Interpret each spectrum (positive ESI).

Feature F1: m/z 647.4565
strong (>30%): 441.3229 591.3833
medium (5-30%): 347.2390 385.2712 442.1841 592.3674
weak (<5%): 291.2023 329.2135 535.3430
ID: The ion is C42H64O3P+. A better scan would help confirm this. Some main peaks are unassigned, so the spectrum may be mixed. tR 24.4 min.

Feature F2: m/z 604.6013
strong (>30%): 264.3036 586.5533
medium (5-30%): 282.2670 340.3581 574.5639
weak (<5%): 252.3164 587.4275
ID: The ion is C40H78NO2+. A better scan would help confirm this. Some main peaks are unassigned, so the spectrum may be mixed. tR 24.3 min.

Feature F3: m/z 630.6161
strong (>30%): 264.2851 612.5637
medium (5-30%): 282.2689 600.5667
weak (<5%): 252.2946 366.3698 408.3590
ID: Best ion formula, uncertain: C42H80NO2+. Some main peaks are unassigned, so the spectrum may be mixed. tR 24.2 min.

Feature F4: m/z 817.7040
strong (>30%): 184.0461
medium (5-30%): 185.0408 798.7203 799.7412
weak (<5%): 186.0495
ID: Best ion formula, uncertain: C47H96N2O6P+. The selected precursor is its M+2 isotope peak. tR 24.0 min.

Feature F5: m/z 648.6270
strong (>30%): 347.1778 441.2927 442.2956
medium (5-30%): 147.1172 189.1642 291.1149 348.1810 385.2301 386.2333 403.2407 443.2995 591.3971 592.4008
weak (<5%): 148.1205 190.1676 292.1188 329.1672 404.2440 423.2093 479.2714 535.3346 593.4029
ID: The ion is C42H82NO3+. A better scan would help confirm this. tR 24.4 min.

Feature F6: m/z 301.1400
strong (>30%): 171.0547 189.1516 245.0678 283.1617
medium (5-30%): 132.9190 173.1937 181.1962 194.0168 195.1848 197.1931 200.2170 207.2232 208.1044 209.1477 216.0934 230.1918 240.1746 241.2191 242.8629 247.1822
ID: Best ion formula, uncertain: C16H22NaO4+. A better scan would help confirm this. tR 23.9 min.

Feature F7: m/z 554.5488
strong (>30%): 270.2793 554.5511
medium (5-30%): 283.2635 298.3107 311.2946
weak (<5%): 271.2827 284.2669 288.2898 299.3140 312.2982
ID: Best ion formula, uncertain: C35H72NO3+. A better scan would help confirm this. Confidence 0.80. tR 23.8 min.
Peak assignments: 554.5511: C35H72NO3+ (precursor) | 311.2946: C20H39O2+ | 298.3107: C19H40NO+ | 288.2898: C17H38NO2+ | 283.2635: C18H35O2+ | 270.2793: C17H36NO+

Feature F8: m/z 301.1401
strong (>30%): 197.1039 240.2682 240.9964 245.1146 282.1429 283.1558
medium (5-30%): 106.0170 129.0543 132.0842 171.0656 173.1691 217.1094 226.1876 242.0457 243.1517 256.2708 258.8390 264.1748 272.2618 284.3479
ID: Best ion formula, uncertain: C16H22NaO4+. A better scan would help confirm this. tR 23.8 min.

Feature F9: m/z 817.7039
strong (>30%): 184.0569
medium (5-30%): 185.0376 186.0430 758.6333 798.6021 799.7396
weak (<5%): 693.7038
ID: Best ion formula, uncertain: C47H96N2O6P+. The selected precursor is its M+2 isotope peak. tR 24.1 min.

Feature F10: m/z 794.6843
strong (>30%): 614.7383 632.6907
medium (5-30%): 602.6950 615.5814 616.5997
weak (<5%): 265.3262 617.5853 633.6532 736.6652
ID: The ion is C48H92NO7+. A better scan would help confirm this. Some main peaks are unassigned, so the spectrum may be mixed. tR 24.2 min.

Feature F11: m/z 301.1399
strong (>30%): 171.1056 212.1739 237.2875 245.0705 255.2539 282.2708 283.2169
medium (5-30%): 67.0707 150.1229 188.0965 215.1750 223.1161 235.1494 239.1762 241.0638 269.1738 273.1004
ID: Best ion formula, uncertain: C16H22NaO4+. A better scan would help confirm this. tR 24.2 min.

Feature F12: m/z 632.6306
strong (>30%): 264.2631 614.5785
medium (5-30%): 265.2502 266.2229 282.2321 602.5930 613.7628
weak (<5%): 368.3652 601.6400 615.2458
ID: Likely inorganic or metal-containing ion. A better scan would help confirm this. Confidence 0.78. tR 24.3 min.

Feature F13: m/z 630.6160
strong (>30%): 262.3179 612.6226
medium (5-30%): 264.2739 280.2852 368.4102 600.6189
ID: The ion is C42H80NO2+. A better scan would help confirm this. Some main peaks are unassigned, so the spectrum may be mixed. tR 24.4 min.

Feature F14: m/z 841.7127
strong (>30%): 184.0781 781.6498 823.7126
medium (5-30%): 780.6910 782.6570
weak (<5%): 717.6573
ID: Best ion formula, uncertain: C49H98N2O6P+. tR 23.9 min.

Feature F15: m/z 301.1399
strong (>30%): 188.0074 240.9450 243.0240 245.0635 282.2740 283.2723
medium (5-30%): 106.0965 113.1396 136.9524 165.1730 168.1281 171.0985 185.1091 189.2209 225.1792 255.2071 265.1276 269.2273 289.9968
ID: Best ion formula, uncertain: C16H22NaO4+. A better scan would help confirm this. tR 24.3 min.

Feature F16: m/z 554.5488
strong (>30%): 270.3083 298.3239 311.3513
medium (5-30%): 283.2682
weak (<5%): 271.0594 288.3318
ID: Best ion formula, uncertain: C35H72NO3+. tR 23.8 min.

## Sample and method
Organism: Homo sapiens
Material: plasma
Extract: modified Folch chloroform/methanol
Method: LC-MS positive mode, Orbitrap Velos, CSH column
Data set: From prevention to disease perturbations: A multi-omic assessment of exercise and myocardial infarctions
Repository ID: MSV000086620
